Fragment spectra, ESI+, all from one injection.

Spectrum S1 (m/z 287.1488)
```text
69.0336 : 7 = C4H5O+
70.0652 : 6
81.0698 : 3
95.0857 : 2
113.0598 : 100 = C6H9O2+
114.0630 : 3
118.0652 : 24
130.0652 : 3
133.1010 : 2
134.0838 : 3
139.0390 : 3
145.0758 : 2
155.0605 : 3
160.0758 : 2
165.0547 : 14
166.0417 : 2
172.0753 : 3
176.0945 : 3
177.1025 : 5
191.0374 : 4
206.0670 : 6
209.0469 : 3
221.0118 : 2
222.9681 : 3
224.0008 : 4
227.0134 : 5
227.9976 : 2
228.0489 : 8
232.1086 : 3
233.0477 : 3
233.1162 : 2
245.0245 : 16
269.0240 : 7
269.0807 : 3
```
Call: [M+H]+ of C14H22O6; best candidate, uncertain: C=C(C)C(=O)OCCOCCOCCOC(=O)C(=C)C. (p = 0.61). Elutes at 1.5 min.
Candidates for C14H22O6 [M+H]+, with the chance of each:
C=C(C)C(=O)OCCOCCOCCOC(=O)C(=C)C (0.61)
none of these (0.39)

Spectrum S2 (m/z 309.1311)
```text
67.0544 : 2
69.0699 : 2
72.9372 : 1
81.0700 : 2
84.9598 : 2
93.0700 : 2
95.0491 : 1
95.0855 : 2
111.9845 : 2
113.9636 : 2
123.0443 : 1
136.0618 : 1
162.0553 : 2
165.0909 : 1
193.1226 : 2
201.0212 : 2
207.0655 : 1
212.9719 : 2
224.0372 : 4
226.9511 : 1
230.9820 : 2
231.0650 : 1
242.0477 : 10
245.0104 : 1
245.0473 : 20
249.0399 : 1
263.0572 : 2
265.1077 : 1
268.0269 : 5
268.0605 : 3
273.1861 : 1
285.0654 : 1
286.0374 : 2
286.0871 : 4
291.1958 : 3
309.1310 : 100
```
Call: Ion formula probably C14H22NaO6+. Another ion of the same compound would help confirm this. Elutes at 1.6 min.

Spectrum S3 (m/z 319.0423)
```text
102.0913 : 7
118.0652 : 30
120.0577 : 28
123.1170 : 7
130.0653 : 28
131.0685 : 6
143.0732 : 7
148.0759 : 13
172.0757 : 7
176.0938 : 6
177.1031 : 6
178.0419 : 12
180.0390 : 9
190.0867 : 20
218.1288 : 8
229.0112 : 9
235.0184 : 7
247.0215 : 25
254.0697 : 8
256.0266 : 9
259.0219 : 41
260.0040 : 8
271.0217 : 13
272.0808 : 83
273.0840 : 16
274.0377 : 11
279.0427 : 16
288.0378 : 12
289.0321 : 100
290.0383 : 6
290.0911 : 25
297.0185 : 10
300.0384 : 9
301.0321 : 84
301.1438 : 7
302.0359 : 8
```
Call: Likely metal adduct ion. (p = 0.62). Elutes at 1.6 min.

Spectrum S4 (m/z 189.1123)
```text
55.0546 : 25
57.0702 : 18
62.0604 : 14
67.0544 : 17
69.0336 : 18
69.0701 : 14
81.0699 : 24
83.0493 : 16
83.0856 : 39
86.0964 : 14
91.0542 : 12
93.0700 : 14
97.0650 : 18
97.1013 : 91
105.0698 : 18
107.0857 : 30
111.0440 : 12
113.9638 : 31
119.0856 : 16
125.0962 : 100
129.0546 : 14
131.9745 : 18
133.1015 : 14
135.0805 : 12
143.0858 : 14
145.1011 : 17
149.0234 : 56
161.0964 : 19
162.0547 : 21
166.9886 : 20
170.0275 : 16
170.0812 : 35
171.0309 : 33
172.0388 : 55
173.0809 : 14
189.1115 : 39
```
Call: Mass differences fit 3 H2O to 135.0805, CH2O2 + H2O to 125.0962, C5H8O4 to 57.0702. Small ions: 173.0809 C8H13O4+, 129.0546 C6H9O3+, 125.0962 C8H13O+, 97.1013 C7H13+, 97.0650 C6H9O+, 86.0964 C5H12N+, 83.0856 C6H11+, 83.0493 C5H7O+, 81.0699 C6H9+, 69.0701 C5H9+, 69.0336 C4H5O+, 67.0544 C5H7+, 57.0702 C4H9+, 55.0546 C4H7+. No formula scored well. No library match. Elutes at 1.6 min.

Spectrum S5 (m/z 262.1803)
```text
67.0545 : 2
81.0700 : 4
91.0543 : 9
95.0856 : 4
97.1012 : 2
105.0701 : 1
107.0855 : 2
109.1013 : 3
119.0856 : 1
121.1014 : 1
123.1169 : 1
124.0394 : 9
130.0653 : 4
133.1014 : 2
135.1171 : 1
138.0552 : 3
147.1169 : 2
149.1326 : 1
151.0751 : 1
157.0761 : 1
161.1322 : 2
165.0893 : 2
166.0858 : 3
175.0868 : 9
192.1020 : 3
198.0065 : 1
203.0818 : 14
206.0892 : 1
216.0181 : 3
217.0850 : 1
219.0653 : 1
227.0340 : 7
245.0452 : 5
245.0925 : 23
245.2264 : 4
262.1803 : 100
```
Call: Ion formula probably C16H24NO2+. This scan alone may not settle the call. Elutes at 1.6 min.

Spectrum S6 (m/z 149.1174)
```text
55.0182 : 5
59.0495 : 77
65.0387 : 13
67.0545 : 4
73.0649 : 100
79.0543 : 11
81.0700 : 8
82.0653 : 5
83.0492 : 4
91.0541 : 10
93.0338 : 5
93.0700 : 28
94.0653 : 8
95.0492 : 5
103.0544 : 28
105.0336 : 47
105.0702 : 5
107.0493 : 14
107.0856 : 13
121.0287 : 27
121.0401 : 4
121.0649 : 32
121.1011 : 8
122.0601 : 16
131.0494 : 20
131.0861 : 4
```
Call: C7H17O3+; most likely C7H16O3 as [M+H]+. No structure assigned. Elutes at 1.6 min.

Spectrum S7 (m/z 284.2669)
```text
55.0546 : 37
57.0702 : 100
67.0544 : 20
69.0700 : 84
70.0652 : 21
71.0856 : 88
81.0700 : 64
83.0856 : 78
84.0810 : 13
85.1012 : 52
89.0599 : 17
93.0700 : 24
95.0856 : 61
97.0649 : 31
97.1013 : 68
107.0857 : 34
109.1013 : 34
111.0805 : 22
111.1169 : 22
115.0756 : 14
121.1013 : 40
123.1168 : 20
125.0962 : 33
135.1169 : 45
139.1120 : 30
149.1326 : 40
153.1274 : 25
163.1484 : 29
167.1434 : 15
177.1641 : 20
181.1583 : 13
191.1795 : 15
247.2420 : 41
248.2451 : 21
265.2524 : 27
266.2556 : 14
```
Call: Mass differences fit H2O to 266.2556, 2 H2O to 248.2451. Small ions: 84.0810 C5H10N+, 83.0856 C6H11+, 81.0700 C6H9+, 71.0856 C5H11+, 70.0652 C4H8N+, 69.0700 C5H9+, 67.0544 C5H7+, 57.0702 C4H9+, 55.0546 C4H7+. Commonly read as 70.0652 (proline immonium), though other structures fit. No formula scored well. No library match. Elutes at 1.6 min.

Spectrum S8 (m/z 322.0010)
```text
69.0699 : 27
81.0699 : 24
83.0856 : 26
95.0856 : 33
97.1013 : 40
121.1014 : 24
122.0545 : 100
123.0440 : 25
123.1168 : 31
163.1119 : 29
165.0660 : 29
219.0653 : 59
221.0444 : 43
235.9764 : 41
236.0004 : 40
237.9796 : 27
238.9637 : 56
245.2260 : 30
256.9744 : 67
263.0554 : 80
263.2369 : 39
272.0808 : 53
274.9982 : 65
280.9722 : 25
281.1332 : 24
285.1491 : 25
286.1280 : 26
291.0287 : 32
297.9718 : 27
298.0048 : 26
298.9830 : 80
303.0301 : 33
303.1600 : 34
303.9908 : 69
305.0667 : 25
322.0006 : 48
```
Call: Ion formula probably C13H11Cl2NNaO3+. Another ion of the same compound would help confirm this. Elutes at 1.6 min.

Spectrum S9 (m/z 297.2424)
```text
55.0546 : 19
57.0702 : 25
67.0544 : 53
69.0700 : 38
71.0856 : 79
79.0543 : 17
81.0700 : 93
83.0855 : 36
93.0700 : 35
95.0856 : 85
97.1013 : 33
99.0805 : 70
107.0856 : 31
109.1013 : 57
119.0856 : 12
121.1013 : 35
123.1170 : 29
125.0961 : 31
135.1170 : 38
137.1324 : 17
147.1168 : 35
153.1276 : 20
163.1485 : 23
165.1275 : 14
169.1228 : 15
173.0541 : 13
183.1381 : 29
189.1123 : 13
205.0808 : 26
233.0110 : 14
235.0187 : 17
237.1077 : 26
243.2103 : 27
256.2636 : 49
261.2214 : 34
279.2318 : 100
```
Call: Mass differences fit H2O to 279.2318, 2 H2O to 261.2214, 3 H2O to 243.2103. Small ions: 169.1228 C10H17O2+, 165.1275 C11H17O+, 163.1485 C12H19+, 153.1276 C10H17O+, 137.1324 C10H17+, 135.1170 C10H15+, 125.0961 C8H13O+, 123.1170 C9H15+, 121.1013 C9H13+, 109.1013 C8H13+, 107.0856 C8H11+, 99.0805 C6H11O+, 97.1013 C7H13+, 95.0856 C7H11+, 93.0700 C7H9+, 83.0855 C6H11+, 81.0700 C6H9+, 79.0543 C6H7+, 71.0856 C5H11+, 69.0700 C5H9+, 67.0544 C5H7+, 57.0702 C4H9+, 55.0546 C4H7+. No formula scored well. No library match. Elutes at 1.6 min.

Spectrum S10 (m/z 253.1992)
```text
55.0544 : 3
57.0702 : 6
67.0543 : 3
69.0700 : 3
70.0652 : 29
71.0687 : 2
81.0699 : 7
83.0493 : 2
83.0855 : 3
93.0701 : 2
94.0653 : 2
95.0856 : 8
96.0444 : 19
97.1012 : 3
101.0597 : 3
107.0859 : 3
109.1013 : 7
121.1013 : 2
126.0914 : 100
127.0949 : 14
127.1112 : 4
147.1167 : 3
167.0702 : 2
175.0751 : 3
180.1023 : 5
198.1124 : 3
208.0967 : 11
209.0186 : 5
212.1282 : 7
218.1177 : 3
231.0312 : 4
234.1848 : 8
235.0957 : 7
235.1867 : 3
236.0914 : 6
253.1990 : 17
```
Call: Composition C15H26NO2+; not identified further. The selected precursor is its M+1 isotope peak. (p = 0.97). Elutes at 1.6 min.

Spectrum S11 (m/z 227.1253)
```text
84.0557 : 2
110.0601 : 3
151.0727 : 85
152.0776 : 2
165.0884 : 100 = C6H9N6+ (loss of C2H6O2)
166.0930 : 3
173.0430 : 2
195.0990 : 24 = C7H11N6O+ (loss of CH4O)
197.1146 : 5 = C7H13N6O+ (loss of CH2O)
227.1249 : 4 = precursor
```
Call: Ion formula probably C8H15N6O2+. Another ion of the same compound would help confirm this. (p = 0.61). Elutes at 1.6 min.

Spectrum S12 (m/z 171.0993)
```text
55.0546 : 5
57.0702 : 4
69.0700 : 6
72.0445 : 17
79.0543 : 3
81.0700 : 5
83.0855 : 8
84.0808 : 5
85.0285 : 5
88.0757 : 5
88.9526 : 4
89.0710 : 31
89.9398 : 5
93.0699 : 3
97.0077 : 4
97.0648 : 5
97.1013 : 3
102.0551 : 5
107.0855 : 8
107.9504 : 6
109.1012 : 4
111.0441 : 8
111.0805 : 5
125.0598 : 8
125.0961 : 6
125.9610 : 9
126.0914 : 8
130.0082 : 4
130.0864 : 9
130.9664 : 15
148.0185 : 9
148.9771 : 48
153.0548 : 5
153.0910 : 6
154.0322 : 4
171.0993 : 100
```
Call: Small ions: 130.0864 C6H12NO2+, 126.0914 C7H12NO+, 125.0598 C7H9O2+, 111.0441 C6H7O2+, 102.0551 C4H8NO2+, 97.0648 C6H9O+, 57.0702 C4H9+. No formula scored well. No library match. Elutes at 1.6 min.

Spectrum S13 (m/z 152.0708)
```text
67.0544 : 2
70.9419 : 3
79.0543 : 5 = C6H7+ (loss of C2H3NO2)
81.0700 : 3
83.0492 : 4 = C5H7O+ (loss of C3H3NO)
84.0557 : 3
93.0699 : 4
105.0700 : 3
107.0493 : 3
107.0856 : 5
110.0601 : 100 = C6H8NO+ (loss of C2H2O)
111.0442 : 4
111.0633 : 4
111.0803 : 3
111.9683 : 9
125.0597 : 3
125.0962 : 2
129.9790 : 5
135.0441 : 3
135.0804 : 3
135.0917 : 3
138.0186 : 2
152.0700 : 13 = precursor
```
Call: [M+H]+ of C8H9NO2; best candidate, uncertain: Acetaminophen, CC(=O)Nc1ccc(O)cc1. (p = 0.51). Elutes at 1.6 min.
Candidates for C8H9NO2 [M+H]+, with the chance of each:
Acetaminophen, CC(=O)Nc1ccc(O)cc1 (0.51)
3-Acetamidophenol, CC(=O)Nc1cccc(O)c1 (0.13)
N-(6-oxocyclohexa-1,4-dien-1-yl)acetamide, CC(=O)NC1=CCC=CC1=O (0.03)
none of these (0.33)

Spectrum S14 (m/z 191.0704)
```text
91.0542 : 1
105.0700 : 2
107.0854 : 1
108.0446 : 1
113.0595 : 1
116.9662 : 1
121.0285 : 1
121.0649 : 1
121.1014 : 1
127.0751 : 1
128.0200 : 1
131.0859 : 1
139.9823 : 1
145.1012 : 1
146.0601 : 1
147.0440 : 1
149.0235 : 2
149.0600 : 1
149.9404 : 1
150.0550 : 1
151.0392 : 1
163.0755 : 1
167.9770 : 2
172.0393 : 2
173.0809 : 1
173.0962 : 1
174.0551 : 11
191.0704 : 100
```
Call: Ion formula probably C11H11O3+. This scan alone may not settle the call. Elutes at 1.6 min.

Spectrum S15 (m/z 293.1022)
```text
67.0542 : 3
69.0335 : 3
81.0698 : 4 = C6H9+
95.0855 : 3
109.0647 : 3
151.1123 : 3
158.9740 : 5
176.9847 : 4
197.0600 : 3
198.0672 : 2
201.0911 : 8 = C13H13O2+ (loss of C2H4O4)
203.0596 : 3
207.0235 : 9
209.0191 : 20
211.0760 : 4 = C14H11O2+ (loss of CH6O4)
212.0005 : 11
213.0911 : 6 = C14H13O2+ (loss of CH4O4)
221.0117 : 4
229.0089 : 6
229.0869 : 22 = C14H13O3+ (loss of CH2O2 + H2O)
230.0115 : 2
230.0897 : 3
231.1020 : 5 = C14H15O3+ (loss of CH2O3)
239.0705 : 8 = C15H11O3+ (loss of 3 H2O)
243.0654 : 3
247.0953 : 3
252.0317 : 3
253.0073 : 3
257.0810 : 100 = C15H13O4+ (loss of 2 H2O)
258.0845 : 9
270.0071 : 10
270.0428 : 23
275.0915 : 32 = C15H15O5+ (loss of H2O)
275.2009 : 5
288.0528 : 26
293.0992 : 5 = precursor
```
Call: [M+H]+ of C15H16O6; best candidate, uncertain: Altenuene, COc1cc(O)c2c(c1)C1=CC(O)C(O)CC1(C)OC2=O. This scan alone may not settle the call. (p = 0.57). Elutes at 1.6 min.
Candidates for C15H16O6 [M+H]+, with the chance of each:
Altenuene, COc1cc(O)c2c(c1)C1=CC(O)C(O)CC1(C)OC2=O (0.57)
none of these (0.43)

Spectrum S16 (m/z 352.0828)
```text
118.0650 : 6 = C8H8N+
128.1072 : 3
130.0652 : 8 = C9H8N+
136.0616 : 2
148.0757 : 3
151.0721 : 3
156.1016 : 3
172.0762 : 3
178.0419 : 6 = C10H9ClN+
190.0865 : 8 = C11H12NO2+
220.0518 : 2
226.9815 : 4
233.0478 : 2
245.0244 : 9 = C10H11Cl2N2O+
257.0245 : 21 = C11H11Cl2N2O+ (loss of C2H9NO3)
258.0067 : 3
269.0257 : 5
281.0238 : 4
283.0130 : 3
287.0350 : 96 = C12H13Cl2N2O2+ (loss of CH7NO2)
288.0371 : 7
299.0349 : 100 = C13H13Cl2N2O2+ (loss of 2 H2O + NH3)
300.0379 : 8
311.0681 : 3
317.0451 : 17 = C13H15Cl2N2O3+ (loss of H2O + NH3)
335.0569 : 3
```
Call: [M+NH4]+ of C13H16Cl2N2O4; best candidate, uncertain: CC(=O)Nc1ccc(C(O)C(CO)NC(=O)C(Cl)Cl)cc1. Likely class: Benzene and substituted derivatives. (p = 0.67). Elutes at 1.6 min.
Candidates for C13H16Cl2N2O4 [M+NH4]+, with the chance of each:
CC(=O)Nc1ccc(C(O)C(CO)NC(=O)C(Cl)Cl)cc1 (0.67)
CC(=O)Nc1cccc(C(O)C(CO)NC(=O)C(Cl)Cl)c1 (in silico) (0.03)
none of these (0.30)

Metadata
Source: Alternaria
Acquired on: Q Exactive
Time: 3 weeks
Material: fungal culture extract
Method: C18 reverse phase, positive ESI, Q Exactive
Extract: ethyl acetate
Project: Chemical and Genetic Fungal Diversity
Accession: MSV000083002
